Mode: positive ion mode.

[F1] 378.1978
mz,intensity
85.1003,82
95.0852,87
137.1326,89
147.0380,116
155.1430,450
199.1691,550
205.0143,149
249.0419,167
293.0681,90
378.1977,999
Unassigned. Retention time: 5.6 min.

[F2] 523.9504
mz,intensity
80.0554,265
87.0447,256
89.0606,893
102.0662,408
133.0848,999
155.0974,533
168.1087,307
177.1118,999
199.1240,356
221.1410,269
Not annotated. Retention time: 3.8 min.

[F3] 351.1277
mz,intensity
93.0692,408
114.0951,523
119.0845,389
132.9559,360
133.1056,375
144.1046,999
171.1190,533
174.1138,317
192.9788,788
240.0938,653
Unknown. Retention time: 5.8 min.

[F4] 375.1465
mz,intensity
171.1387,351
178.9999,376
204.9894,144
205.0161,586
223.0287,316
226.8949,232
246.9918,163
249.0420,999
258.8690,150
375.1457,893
Not annotated. Retention time: 4.8 min.

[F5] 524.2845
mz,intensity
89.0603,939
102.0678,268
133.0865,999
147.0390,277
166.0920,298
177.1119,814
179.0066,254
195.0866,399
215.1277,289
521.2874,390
Not annotated. Retention time: 3.8 min.

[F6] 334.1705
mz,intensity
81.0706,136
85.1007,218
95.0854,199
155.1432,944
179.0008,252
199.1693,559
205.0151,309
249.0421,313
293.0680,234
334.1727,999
No annotation. Retention time: 5.6 min.

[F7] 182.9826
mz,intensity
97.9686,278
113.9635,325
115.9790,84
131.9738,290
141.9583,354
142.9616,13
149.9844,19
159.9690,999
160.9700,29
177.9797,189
Reads as inorganic or metal-containing ion. Confidence 0.80. Retention time: 5.5 min.

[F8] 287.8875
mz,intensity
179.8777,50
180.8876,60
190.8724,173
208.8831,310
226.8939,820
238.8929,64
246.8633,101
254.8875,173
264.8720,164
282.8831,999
Reads as inorganic or metal-containing ion. Confidence 0.80. Retention time: 5.8 min.

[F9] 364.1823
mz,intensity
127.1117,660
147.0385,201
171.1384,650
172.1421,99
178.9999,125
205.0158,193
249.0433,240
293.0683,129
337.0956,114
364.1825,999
Unassigned. Retention time: 5.0 min.

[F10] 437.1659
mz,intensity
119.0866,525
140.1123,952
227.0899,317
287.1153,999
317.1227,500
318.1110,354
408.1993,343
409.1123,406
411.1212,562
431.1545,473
Unknown. Retention time: 6.0 min.

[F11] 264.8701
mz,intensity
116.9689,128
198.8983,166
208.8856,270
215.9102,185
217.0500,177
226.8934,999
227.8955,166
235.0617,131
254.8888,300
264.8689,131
Tentative composition C5Cl2KO6+. Some main peaks are unassigned, so the spectrum may be mixed. Retention time: 5.6 min.

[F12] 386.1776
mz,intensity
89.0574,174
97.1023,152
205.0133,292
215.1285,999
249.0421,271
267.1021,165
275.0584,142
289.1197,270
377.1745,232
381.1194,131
Unassigned. Retention time: 4.0 min.

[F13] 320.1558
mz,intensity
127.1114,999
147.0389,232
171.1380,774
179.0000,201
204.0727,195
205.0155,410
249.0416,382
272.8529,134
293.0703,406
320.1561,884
Unassigned. Retention time: 5.0 min.

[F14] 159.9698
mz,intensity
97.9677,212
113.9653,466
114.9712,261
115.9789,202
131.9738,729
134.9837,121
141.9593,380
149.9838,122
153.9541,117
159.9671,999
Reads as inorganic or metal-containing ion. Confidence 0.80. Retention time: 4.3 min.

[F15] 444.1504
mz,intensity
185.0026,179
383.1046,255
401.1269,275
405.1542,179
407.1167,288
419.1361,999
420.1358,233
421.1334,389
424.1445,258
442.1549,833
Neutral losses: HF to 424.1445. Retention time: 5.2 min.

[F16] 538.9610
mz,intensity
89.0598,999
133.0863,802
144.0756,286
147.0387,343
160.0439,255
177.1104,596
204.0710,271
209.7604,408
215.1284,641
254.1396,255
No annotation. Retention time: 3.8 min.

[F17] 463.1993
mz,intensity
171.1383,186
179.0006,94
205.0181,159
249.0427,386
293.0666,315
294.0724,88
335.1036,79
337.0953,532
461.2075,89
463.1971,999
No confident match or formula. Retention time: 4.9 min.

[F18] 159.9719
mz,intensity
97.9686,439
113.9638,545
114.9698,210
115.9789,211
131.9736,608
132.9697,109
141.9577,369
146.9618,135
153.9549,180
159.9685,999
Reads as inorganic or metal-containing ion. Confidence 0.80. Retention time: 4.5 min.

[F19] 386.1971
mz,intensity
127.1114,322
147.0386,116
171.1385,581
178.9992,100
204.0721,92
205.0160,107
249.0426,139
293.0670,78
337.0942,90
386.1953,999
No confident match or formula. Retention time: 5.0 min.

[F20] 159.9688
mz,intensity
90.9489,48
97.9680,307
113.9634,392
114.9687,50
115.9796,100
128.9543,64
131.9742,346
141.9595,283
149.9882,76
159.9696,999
Reads as inorganic or metal-containing ion. Confidence 0.80. Retention time: 5.7 min.

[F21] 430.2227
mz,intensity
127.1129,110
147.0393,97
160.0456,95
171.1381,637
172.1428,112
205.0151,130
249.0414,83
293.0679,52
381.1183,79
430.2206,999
No annotation. Retention time: 5.1 min.

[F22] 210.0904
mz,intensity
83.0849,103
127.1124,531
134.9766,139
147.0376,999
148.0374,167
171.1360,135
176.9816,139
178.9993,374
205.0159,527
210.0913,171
No confident match or formula. Retention time: 4.9 min.

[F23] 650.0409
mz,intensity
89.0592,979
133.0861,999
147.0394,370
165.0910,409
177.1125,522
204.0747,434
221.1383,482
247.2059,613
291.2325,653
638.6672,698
Unknown. Retention time: 6.1 min.

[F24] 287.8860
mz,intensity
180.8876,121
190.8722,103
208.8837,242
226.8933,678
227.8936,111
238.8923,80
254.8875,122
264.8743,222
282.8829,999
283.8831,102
Reads as inorganic or metal-containing ion. Confidence 0.80. Retention time: 4.8 min.

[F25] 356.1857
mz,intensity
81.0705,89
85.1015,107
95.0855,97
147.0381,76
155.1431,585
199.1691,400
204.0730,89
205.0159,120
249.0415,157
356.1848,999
Ion formula C21H26NO4+; adduct and structure open. Retention time: 5.6 min.

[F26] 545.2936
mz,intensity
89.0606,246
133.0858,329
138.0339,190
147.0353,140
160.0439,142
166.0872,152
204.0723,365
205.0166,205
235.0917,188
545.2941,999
Unassigned. Retention time: 6.1 min.

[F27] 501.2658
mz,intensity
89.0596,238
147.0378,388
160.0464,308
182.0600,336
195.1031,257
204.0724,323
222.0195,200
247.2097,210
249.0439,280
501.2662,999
Not annotated. Retention time: 6.1 min.

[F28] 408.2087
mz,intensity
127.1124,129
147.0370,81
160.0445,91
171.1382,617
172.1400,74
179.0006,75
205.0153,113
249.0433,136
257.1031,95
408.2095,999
No annotation. Retention time: 5.1 min.

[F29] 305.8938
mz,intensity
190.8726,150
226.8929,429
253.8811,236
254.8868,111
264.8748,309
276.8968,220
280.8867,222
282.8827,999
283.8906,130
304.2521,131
No confident match or formula. Retention time: 4.8 min.

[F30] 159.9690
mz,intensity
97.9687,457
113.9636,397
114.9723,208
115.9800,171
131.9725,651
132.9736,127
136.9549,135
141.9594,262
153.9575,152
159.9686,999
Reads as inorganic or metal-containing ion. Confidence 0.80. Retention time: 4.7 min.

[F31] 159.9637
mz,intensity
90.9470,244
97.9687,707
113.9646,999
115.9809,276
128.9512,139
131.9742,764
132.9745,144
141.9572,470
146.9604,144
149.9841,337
Reads as inorganic or metal-containing ion. Confidence 0.80. Retention time: 4.5 min.

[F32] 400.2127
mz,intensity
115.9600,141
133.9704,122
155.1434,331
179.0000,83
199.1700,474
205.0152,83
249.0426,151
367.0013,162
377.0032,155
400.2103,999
Unassigned. Retention time: 5.6 min.

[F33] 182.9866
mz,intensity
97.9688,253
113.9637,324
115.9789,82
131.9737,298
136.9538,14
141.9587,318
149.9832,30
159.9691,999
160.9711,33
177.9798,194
Reads as inorganic or metal-containing ion. Confidence 0.80. Retention time: 5.5 min.

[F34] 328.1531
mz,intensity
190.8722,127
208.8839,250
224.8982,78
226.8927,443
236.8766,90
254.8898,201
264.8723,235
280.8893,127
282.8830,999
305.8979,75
Tentative composition C19H22NO4+. Some main peaks are unassigned, so the spectrum may be mixed. Retention time: 4.4 min.

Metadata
Organism or sample type: Homo sapiens
Acquired on: maXis
Study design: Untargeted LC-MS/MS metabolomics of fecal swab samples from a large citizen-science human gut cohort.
Material: feces
Extract: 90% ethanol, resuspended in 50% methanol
Study: AmericanGut3K dataset
